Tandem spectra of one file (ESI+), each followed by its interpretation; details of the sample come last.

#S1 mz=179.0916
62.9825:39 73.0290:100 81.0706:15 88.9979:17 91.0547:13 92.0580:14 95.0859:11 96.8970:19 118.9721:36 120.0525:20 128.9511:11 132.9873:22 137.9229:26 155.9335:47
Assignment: Small ions: 81.0706 C6H9+, 73.0290 C3H5O2+. No confident formula. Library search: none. It comes off at 0.3 min.

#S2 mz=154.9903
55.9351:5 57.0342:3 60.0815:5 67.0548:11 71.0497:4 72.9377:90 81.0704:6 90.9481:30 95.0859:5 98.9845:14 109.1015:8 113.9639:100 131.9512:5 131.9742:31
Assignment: Likely inorganic or metal-containing ion. It comes off at 0.4 min.

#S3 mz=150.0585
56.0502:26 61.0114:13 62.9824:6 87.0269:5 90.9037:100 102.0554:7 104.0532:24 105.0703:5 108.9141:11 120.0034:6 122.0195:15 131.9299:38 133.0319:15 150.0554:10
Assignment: Precursor loses NH3 to 133.0319, CH2O2 to 104.0532. Main product ions: 133.0319 C5H9O2S+, 104.0532 C4H10NS+, 61.0114 C2H5S+, 56.0502 C3H6N+. [M+H]+ of C5H11NO2S, probably Methionine, CSCCC(N)C(=O)O. It comes off at 0.4 min.

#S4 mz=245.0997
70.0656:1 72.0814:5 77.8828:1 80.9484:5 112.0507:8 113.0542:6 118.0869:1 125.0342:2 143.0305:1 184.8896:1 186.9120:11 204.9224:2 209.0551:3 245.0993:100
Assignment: Best ion formula, uncertain: C9H18NaO6+. Another ion of the same compound would help confirm this. It comes off at 0.4 min.

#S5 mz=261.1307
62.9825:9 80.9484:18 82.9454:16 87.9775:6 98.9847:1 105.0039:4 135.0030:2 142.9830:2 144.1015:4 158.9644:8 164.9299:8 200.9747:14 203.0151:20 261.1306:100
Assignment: Ion formula C10H22NaO6+; adduct and structure open. Another ion of the same compound would help confirm this. It comes off at 0.4 min.

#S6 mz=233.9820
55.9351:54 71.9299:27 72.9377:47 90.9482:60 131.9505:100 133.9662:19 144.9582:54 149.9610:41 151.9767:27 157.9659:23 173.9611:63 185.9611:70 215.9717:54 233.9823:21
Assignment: Likely inorganic or metal-containing ion. It comes off at 0.4 min.

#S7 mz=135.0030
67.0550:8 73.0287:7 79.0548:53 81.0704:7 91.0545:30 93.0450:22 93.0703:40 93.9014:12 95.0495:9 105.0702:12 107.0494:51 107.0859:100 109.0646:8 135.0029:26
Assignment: No confident formula. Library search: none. It comes off at 0.4 min.

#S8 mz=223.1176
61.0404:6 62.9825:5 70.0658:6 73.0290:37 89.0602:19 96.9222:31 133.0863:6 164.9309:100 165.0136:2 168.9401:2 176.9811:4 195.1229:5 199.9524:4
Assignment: Ion formula C9H19O6+; adduct and structure open. Much of the strong signal is not assigned to this ion. It comes off at 0.4 min.

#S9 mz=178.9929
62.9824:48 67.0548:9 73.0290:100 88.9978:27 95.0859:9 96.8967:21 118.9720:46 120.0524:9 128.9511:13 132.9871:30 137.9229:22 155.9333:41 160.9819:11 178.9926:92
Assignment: Precursor loses H2O to 160.9819, CH2O2 to 132.9871, C2H4O2 to 118.9720. No confident formula. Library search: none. It comes off at 0.4 min.

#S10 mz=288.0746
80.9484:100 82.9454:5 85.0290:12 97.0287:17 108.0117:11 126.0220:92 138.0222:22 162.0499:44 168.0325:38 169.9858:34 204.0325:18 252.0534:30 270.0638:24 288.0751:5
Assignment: Precursor loses H2O to 270.0638, 2 H2O to 252.0534, C6H10O5 to 126.0220, C6H12O6 to 108.0117. C8H18NO8S+; most likely C8H17NO8S as [M+H]+. No structure assigned. It comes off at 0.4 min.
Chance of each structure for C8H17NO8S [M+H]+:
O=CC(NCCS(=O)(=O)O)C(O)C(O)C(O)CO (in silico) 17%
O=C(CNCCS(=O)(=O)O)C(O)C(O)C(O)CO 4%
none of these 79%

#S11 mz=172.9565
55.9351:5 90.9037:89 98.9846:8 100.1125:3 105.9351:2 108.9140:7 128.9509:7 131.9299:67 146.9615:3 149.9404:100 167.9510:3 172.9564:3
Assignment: Likely inorganic or metal-containing ion. It comes off at 0.4 min.

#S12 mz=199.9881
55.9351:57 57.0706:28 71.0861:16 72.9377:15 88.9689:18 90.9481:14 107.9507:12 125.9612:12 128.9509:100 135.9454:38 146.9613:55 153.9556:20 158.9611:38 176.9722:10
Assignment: Likely inorganic or metal-containing ion. It comes off at 0.4 min.

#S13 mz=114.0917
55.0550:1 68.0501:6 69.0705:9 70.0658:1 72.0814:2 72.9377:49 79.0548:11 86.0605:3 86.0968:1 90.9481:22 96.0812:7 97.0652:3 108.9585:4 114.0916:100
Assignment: Precursor loses H2O to 96.0812, H2O + NH3 to 79.0548, CH3NO to 69.0705, C2H6O to 68.0501. Assigned ions: 79.0548 C6H7+, 69.0705 C5H9+. C6H12NO+; most likely C6H11NO as [M+H]+. No structure assigned. It comes off at 0.4 min.

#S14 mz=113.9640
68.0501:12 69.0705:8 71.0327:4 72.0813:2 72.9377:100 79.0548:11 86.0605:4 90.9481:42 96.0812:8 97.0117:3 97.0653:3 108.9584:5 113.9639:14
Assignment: Probably not a sample metabolite as such: iron adduct ion, FeC2H4NO+. It comes off at 0.4 min.

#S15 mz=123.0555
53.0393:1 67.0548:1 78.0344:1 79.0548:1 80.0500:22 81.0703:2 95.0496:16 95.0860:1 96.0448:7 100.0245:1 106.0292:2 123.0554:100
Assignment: Precursor loses HCN to 96.0448, HNCO to 80.0500. [M+H]+ of C6H6N2O, probably Nicotinamide, NC(=O)c1cccnc1. Likely class: Pyridines and derivatives. It comes off at 0.4 min.
Chance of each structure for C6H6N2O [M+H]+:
Nicotinamide, NC(=O)c1cccnc1 83%
none of these 17%

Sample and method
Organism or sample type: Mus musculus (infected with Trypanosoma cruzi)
Acquired on: Q Exactive
Sample: health: acute Chagas disease; extract: methanol (100%); material: blood plasma; latitude and longitude as deposited: 35.19 N, 97.44 W; treatment: vehicle; method: polar C18, positive mode, Q Exactive
Study: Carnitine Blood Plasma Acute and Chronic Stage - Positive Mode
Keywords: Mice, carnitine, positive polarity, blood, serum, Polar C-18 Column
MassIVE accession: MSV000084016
